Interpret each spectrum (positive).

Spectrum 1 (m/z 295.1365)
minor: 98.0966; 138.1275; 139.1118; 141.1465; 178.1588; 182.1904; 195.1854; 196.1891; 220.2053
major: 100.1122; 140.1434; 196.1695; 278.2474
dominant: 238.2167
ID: Fragments with one fitting formula: 100.1122 C6H14N+, 98.0966 C6H12N+. RT 89.1 min.

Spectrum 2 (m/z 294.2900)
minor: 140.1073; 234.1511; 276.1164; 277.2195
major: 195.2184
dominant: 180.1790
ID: Ion formula C18H36N3+; adduct and structure open. This scan alone may not settle the call. Some main peaks are unassigned, so the spectrum may be mixed. RT 89.1 min.

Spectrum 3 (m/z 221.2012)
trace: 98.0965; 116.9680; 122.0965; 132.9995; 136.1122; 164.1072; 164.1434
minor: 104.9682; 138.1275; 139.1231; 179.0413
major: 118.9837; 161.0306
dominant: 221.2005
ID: Best ion formula, uncertain: C14H25N2+. Another ion of the same compound would help confirm this. RT 89.1 min.

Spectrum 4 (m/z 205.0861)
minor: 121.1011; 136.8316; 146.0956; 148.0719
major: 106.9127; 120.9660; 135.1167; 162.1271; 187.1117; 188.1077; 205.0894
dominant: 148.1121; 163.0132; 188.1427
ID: Not annotated. RT 89.2 min.

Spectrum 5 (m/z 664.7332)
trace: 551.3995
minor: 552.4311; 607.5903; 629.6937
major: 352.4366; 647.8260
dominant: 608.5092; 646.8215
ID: Reads as inorganic or metal-containing ion. Confidence 0.80. RT 89.2 min.

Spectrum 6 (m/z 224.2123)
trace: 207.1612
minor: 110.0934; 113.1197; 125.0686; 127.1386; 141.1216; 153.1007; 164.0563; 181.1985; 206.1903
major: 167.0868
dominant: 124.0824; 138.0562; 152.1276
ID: Ion formula C13H26N3+; adduct and structure open. This scan alone may not settle the call. Some main peaks are unassigned, so the spectrum may be mixed. RT 89.2 min.

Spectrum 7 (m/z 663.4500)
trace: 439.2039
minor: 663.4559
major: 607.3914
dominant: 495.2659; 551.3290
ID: [M+H]+ of C42H63O4P, probably Tris(2,4-di-tert-butylphenyl)phosphate, CC(C)(C)c1ccc(OP(=O)(Oc2ccc(C(C)(C)C)cc2C(C)(C)C)Oc2ccc(C(C)(C)C)cc2C(C)(C)C)c(C(C)(C)C)c1. Likely class: Organic phosphoric acids and derivatives. Confidence 0.80. RT 89.2 min.
Assigned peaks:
- 663.4559 C42H64O4P+ (precursor)
- 607.3914 C38H56O4P+ (C4H8 lost)
- 551.3290 C34H48O4P+
- 495.2659 C30H40O4P+
- 439.2039 C26H32O4P+
Structure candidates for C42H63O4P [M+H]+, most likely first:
- Tris(2,4-di-tert-butylphenyl)phosphate, CC(C)(C)c1ccc(OP(=O)(Oc2ccc(C(C)(C)C)cc2C(C)(C)C)Oc2ccc(C(C)(C)C)cc2C(C)(C)C)c(C(C)(C)C)c1 (0.80)
- tris(3,5-ditert-butylphenyl) phosphate, CC(C)(C)c1cc(OP(=O)(Oc2cc(C(C)(C)C)cc(C(C)(C)C)c2)Oc2cc(C(C)(C)C)cc(C(C)(C)C)c2)cc(C(C)(C)C)c1 (0.04)
- not listed (0.16)

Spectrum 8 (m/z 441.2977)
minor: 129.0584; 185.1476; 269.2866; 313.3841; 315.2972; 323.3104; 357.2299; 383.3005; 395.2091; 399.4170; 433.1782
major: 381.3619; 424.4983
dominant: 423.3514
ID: Best ion formula, uncertain: C26H42NaO4+. Another ion of the same compound would help confirm this. Some main peaks are unassigned, so the spectrum may be mixed. RT 89.3 min.

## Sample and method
Organism: Homo sapiens
MS platform: LTQ Orbitrap Velos
Treatment: mock infection
Time: 0 h
Material: primary human airway epithelial cells
Method: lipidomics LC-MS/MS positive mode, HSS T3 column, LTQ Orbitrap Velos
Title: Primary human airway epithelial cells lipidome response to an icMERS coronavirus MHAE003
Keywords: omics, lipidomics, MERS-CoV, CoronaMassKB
